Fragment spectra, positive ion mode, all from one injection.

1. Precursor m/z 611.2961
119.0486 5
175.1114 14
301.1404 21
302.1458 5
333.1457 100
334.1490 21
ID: Tentative composition C36H44NaO7+. Confidence 0.62. Elutes at 12.7 min.
Fragment ions: m/z 119.0486 C8H7O+; m/z 175.1114 C12H15O+; m/z 301.1404 C16H22NaO4+; m/z 333.1457 C20H22NaO3+

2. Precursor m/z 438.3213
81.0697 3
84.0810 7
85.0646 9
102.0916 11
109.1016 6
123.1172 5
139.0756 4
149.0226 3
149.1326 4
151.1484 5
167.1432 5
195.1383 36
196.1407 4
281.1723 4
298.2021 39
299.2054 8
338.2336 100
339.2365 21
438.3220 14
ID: Small ions: 167.1432 C11H19O+, 151.1484 C11H19+, 123.1172 C9H15+, 109.1016 C8H13+, 102.0916 C5H12NO+, 85.0646 C5H9O+, 84.0810 C5H10N+. Elutes at 7.8 min.

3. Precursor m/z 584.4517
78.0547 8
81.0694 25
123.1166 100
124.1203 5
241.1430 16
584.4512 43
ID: Tentative formulas, best first: C33H62NO7+, score 0.62. Assuming C33H62NO7+: peaks explained: 241.1430 C13H21O4+, 123.1166 C9H15+, 81.0694 C6H9+, 78.0547 C2H8NO2+. Elutes at 18.7 min.

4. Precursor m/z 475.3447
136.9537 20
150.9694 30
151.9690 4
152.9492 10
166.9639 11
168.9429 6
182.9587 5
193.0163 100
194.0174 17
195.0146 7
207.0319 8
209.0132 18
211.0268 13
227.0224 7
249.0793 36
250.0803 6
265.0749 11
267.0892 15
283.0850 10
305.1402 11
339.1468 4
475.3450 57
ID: Tentative formulas, best first: C26H51O5S+, score 0.14. Elutes at 19.9 min.

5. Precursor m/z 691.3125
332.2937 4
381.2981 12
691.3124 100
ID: Tentative composition C34H54NaO9P2+. Another ion of the same compound would help confirm this. Confidence 0.72. Elutes at 16.2 min.

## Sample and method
The study covers: Burkholderia cenocepacia J2315, Burkholderia cenocepacia K56-2Valvano
Instrument: impact II
Preparation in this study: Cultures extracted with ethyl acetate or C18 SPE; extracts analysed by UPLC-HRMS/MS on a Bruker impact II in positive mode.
This injection: method: positive mode, impact II; extract: ethyl acetate; medium: M9 minimal medium
Project: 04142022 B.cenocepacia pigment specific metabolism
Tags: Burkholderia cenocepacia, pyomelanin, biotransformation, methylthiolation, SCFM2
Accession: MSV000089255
